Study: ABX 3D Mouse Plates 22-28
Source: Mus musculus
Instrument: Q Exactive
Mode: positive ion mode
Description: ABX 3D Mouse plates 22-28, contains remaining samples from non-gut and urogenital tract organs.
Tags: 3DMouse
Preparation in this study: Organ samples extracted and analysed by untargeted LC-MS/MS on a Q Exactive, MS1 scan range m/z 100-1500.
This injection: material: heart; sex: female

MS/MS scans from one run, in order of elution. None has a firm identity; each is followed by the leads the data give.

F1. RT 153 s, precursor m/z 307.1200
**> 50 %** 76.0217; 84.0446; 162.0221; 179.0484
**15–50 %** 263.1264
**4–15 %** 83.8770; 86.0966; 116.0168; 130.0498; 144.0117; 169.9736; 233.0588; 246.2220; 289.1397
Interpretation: Fragments with one fitting formula: 86.0966 C5H12N+, 84.0446 C4H6NO+. Commonly read as 84.0446 (glutamate or glutamine fragment), though other structures fit.

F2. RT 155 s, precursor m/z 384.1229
**> 50 %** 238.0535 [C11H12NO3S+]
**15–50 %** 102.0912 [C5H12NO+]
**4–15 %** 70.0653 [C4H8N+]; 77.9905; 78.8850; 84.0812 [C5H10N+]; 86.0967 [C5H12N+]; 104.1066 [C5H14NO+]; 110.0713 [C5H8N3+]; 128.1266; 129.1022 [C6H13N2O+]; 147.0431; 201.0651 [C11H9N2O2+]; 239.0556
Interpretation: C16H22N3O6S+; most likely C16H21N3O6S as [M+H]+. No structure assigned. A better scan would help confirm this.

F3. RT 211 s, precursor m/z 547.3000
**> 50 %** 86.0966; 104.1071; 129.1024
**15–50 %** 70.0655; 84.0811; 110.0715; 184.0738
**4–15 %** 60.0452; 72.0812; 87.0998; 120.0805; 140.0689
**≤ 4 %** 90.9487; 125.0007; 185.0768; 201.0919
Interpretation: Fragments with one fitting formula: 129.1024 C6H13N2O+, 110.0715 C5H8N3+, 104.1071 C5H14NO+, 86.0966 C5H12N+, 84.0811 C5H10N+, 72.0812 C4H10N+, 70.0655 C4H8N+. Commonly read as 110.0715 (histidine immonium), 104.1071 (choline), 84.0811 (lysine or pipecolate immonium), though other structures fit.

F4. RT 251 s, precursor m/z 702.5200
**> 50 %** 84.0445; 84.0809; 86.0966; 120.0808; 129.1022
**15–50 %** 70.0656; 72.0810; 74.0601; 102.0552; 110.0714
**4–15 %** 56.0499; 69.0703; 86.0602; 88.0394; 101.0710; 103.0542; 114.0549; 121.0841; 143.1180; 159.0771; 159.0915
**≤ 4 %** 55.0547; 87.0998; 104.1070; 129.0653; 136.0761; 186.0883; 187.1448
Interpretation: Candidate ion formulas, none certain: C44H68N3O4+ (score 0.19, explains 98%). Fragments with one fitting formula: 159.0915 C10H11N2+, 129.1022 C6H13N2O+, 120.0808 C8H10N+, 114.0549 C5H8NO2+, 110.0714 C5H8N3+, 102.0552 C4H8NO2+, 88.0394 C3H6NO2+, 86.0966 C5H12N+, 86.0602 C4H8NO+, 84.0809 C5H10N+, 84.0445 C4H6NO+, 74.0601 C3H8NO+, 72.0810 C4H10N+, 70.0656 C4H8N+, 69.0703 C5H9+, 56.0499 C3H6N+. Commonly read as 120.0808 (phenylalanine immonium), 110.0714 (histidine immonium), 86.0966 (leucine or isoleucine immonium), though other structures fit.

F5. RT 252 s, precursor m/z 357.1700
**> 50 %** 357.1678 [C21H25O5+ precursor]
**4–15 %** 81.0701 [C6H9+]; 93.0699 [C7H9+]; 107.0858 [C8H11+]; 119.0853 [C9H11+]; 129.0701 [C10H9+]; 131.0857 [C10H11+]; 233.0789; 271.0938
**≤ 4 %** 53.9167; 70.9499; 80.9475; 91.0542 [C7H7+]; 113.0124; 116.9587; 149.0974; 168.1934
Interpretation: Best ion formula, uncertain: C21H25O5+.
Ranked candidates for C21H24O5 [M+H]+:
  C=CCC1=C(O)C2=C(C(=O)C1=O)C1(C)CCCC(C)(COC=O)C1C=C2 (13%)
  C=CCC1=C(O)C2=C(C(=O)C1=O)C1(C)CCC(OC=O)C(C)(C)C1C=C2 (9%)
  deoxypseudopterolide, C=C(C)C1CCC2=CC(OC2=O)C(C(=C)C)c2cc(C(=O)OC)c(o2)C1 (4%)
  not listed (74%)

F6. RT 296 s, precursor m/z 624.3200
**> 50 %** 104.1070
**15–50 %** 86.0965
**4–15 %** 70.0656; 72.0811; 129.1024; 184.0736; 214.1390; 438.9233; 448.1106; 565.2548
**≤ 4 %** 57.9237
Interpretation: Candidate ion formulas, none certain: C32H50NO9S+ (score 0.12, explains 69%). Fragments with one fitting formula: 129.1024 C6H13N2O+, 104.1070 C5H14NO+, 86.0965 C5H12N+, 70.0656 C4H8N+. Commonly read as 104.1070 (choline), though other structures fit.

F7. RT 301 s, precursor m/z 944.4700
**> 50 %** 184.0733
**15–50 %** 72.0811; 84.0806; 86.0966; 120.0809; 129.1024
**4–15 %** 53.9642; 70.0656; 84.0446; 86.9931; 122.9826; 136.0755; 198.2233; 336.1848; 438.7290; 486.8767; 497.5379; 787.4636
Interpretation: Fragments with one fitting formula: 136.0755 C8H10NO+, 129.1024 C6H13N2O+, 120.0809 C8H10N+, 86.0966 C5H12N+, 84.0806 C5H10N+, 84.0446 C4H6NO+, 72.0811 C4H10N+, 70.0656 C4H8N+. Commonly read as 120.0809 (phenylalanine immonium), 84.0806 (lysine or pipecolate immonium), though other structures fit.

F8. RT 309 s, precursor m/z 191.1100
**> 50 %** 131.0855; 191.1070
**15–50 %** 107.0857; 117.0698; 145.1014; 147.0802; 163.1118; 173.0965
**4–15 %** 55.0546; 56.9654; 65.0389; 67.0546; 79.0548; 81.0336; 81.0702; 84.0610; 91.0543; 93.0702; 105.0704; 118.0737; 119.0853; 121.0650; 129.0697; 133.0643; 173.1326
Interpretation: Fragments with one fitting formula: 55.0546 C4H7+.

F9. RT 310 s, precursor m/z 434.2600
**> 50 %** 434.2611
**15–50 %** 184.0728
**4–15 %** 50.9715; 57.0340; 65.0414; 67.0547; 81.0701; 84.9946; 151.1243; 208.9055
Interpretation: Fragments with one fitting formula: 81.0701 C6H9+, 67.0547 C5H7+, 57.0340 C3H5O+.

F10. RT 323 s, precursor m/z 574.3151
**> 50 %** 104.1070 [C5H14NO+]; 184.0732 [C5H15NO4P+]
**15–50 %** 86.0965 [C5H12N+]
**4–15 %** 55.9045; 65.0094; 124.9999 [C2H6O4P+]; 166.8150; 185.2059; 485.0497; 518.4928; 520.5583; 538.3664
Interpretation: C28H49NO9P+; most likely C28H48NO9P as [M+H]+. No structure assigned.

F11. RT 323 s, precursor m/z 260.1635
**> 50 %** 242.1540 [C16H20NO+ loss of H2O]
**15–50 %** 237.9076; 260.1650 [C16H22NO2+ precursor]
**4–15 %** 55.0547 [C4H7+]; 57.9354; 67.0550 [C5H7+]; 69.0818; 103.0909; 105.0696 [C8H9+]; 133.1011 [C10H13+]; 145.1014 [C11H13+]; 147.1170 [C11H15+]; 159.1169 [C12H15+]; 173.1317 [C13H17+ loss of C3H5NO2]; 198.1317; 201.1620
Interpretation: C16H22NO2+; most likely C16H21NO2 as [M+H]+. No structure assigned.
Ranked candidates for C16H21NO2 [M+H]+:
  8-(1H-indol-3-yl)octanoic acid, O=C(O)CCCCCCCc1c[nH]c2ccccc12 (31%)
  8-(1H-indol-2-yl)octanoic acid, O=C(O)CCCCCCCc1cc2ccccc2[nH]1 (15%)
  8-indol-1-yloctanoic acid, O=C(O)CCCCCCCn1ccc2ccccc21 (6%)
  not listed (48%)

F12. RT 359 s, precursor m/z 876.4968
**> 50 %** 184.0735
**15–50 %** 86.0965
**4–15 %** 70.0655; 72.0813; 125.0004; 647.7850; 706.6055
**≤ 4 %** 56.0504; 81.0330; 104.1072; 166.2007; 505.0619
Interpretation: Fragments with one fitting formula: 86.0965 C5H12N+, 70.0655 C4H8N+.

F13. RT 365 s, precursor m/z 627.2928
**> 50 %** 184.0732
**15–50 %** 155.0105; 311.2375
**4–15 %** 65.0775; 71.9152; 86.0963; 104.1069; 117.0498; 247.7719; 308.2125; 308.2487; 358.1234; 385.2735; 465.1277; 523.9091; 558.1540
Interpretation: Fragments with one fitting formula: 104.1069 C5H14NO+, 86.0963 C5H12N+.

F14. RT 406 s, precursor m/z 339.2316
**> 50 %** 67.0546 [C5H7+]; 69.0702 [C5H9+]; 81.0701 [C6H9+]; 83.0856 [C6H11+]; 95.0856 [C7H11+]; 339.2321 [C23H31O2+ precursor]
**15–50 %** 55.0548 [C4H7+]; 57.0340 [C3H5O+]; 57.0704 [C4H9+]; 71.0858 [C5H11+]; 79.0545 [C6H7+]; 91.0543 [C7H7+]; 93.0698 [C7H9+]; 97.1012 [C7H13+]; 107.0855 [C8H11+]; 109.1013 [C8H13+]; 121.1012 [C9H13+]; 135.1171 [C10H15+]; 145.1012 [C11H13+]; 149.1323 [C11H17+]; 169.1009 [C13H13+]; 183.1174 [C14H15+]; 211.1486 [C16H19+]; 227.0836; 265.1940; 283.1451; 289.1938; 307.2036
Interpretation: The ion is C23H31O2+. A better scan would help confirm this.

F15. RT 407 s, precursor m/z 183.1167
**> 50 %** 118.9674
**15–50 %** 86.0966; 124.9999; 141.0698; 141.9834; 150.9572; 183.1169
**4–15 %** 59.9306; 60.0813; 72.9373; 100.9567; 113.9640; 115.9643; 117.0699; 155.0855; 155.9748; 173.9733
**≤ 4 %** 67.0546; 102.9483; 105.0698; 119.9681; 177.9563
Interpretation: Likely calcium adduct ion: CaC8H19N2+.
